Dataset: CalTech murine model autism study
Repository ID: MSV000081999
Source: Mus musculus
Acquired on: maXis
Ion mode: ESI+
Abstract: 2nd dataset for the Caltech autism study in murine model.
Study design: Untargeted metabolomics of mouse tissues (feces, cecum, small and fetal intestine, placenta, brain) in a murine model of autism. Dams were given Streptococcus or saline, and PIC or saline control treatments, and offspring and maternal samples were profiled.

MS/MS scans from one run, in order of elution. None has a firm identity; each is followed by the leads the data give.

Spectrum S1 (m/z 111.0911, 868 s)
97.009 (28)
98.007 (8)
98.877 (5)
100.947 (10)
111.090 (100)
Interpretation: Tentative composition C6H11N2+. A better scan would help confirm this.

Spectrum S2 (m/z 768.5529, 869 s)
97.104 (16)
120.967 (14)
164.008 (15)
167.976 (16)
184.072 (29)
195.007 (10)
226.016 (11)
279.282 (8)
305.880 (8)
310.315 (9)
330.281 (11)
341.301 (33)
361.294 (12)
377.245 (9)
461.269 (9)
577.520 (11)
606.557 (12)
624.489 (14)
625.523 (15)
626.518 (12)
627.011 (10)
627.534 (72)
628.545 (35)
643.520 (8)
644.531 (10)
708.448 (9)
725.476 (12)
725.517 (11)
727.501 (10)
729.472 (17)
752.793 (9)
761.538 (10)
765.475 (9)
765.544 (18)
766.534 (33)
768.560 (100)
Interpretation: Losses from the precursor: C2H8NO4P to 627.534. Formula: undetermined. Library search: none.

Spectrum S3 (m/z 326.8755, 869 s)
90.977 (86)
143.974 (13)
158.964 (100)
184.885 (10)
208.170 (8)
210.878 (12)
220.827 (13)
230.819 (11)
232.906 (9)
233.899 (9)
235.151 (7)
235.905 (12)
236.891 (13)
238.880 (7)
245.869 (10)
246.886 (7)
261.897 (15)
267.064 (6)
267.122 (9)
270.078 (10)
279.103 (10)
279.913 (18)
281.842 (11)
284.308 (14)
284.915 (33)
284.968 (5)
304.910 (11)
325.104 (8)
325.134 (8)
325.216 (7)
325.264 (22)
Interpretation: Likely inorganic or metal-containing ion.

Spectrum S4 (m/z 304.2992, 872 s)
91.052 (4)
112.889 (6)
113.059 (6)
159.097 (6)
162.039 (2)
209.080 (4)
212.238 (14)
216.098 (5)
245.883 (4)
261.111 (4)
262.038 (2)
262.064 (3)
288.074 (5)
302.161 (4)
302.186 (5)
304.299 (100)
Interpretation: Tentative composition C21H38N+.

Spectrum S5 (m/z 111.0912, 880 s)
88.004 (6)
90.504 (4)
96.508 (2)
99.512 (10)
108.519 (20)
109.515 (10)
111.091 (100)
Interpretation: Tentative composition C6H11N2+. A better scan would help confirm this.

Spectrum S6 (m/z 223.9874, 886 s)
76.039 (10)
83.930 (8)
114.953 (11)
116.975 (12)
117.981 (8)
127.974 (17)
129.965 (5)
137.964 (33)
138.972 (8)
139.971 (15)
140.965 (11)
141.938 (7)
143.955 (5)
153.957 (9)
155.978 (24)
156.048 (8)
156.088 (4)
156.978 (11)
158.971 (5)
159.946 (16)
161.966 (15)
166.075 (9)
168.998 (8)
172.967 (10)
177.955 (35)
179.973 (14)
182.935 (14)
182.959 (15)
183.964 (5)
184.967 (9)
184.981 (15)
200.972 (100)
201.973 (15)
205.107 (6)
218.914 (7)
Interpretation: Likely inorganic or metal-containing ion.

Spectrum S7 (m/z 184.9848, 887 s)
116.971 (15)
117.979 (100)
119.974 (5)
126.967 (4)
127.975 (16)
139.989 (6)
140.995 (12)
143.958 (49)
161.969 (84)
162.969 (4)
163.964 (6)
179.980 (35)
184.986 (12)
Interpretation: Likely inorganic or metal-containing ion.

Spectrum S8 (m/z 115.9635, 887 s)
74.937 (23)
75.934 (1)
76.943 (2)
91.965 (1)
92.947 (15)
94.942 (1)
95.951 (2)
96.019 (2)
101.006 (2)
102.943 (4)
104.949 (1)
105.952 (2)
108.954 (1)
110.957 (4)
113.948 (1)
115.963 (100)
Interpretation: Likely inorganic or metal-containing ion.

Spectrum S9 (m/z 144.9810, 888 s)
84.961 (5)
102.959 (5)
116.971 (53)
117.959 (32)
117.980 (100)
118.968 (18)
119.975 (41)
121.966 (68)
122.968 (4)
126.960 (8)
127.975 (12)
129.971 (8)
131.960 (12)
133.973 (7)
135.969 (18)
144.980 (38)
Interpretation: Likely inorganic or metal-containing ion.

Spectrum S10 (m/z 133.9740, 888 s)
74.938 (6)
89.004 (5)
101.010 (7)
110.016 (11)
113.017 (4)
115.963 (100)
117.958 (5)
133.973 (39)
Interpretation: Likely inorganic or metal-containing ion.

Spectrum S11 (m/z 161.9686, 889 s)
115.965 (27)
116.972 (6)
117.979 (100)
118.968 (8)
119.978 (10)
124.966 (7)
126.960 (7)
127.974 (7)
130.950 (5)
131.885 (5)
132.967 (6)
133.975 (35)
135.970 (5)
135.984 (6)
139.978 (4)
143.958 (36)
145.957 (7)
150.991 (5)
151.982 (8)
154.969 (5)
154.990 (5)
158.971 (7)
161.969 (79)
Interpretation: Likely inorganic or metal-containing ion.

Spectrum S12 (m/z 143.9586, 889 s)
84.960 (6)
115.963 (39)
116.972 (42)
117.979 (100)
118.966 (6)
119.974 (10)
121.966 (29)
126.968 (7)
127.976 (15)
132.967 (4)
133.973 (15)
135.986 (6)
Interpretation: Likely inorganic or metal-containing ion.

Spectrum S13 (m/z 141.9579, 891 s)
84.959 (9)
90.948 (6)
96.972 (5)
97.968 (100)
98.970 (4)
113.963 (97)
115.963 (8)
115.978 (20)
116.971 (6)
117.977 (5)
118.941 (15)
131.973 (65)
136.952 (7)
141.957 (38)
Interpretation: Likely inorganic or metal-containing ion.

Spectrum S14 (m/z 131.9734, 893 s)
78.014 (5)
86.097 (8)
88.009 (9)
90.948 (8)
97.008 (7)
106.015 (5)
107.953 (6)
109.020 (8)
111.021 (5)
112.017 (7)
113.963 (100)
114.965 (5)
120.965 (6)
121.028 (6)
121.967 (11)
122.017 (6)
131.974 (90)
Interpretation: Likely iron adduct ion: FeC2H6NO2+.

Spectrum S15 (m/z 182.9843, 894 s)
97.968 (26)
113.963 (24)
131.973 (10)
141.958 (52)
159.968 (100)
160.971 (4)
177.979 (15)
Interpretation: Likely inorganic or metal-containing ion.

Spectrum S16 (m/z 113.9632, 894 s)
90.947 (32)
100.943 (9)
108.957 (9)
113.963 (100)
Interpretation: Likely iron adduct ion: FeC2H4NO+. A better scan would help confirm this.
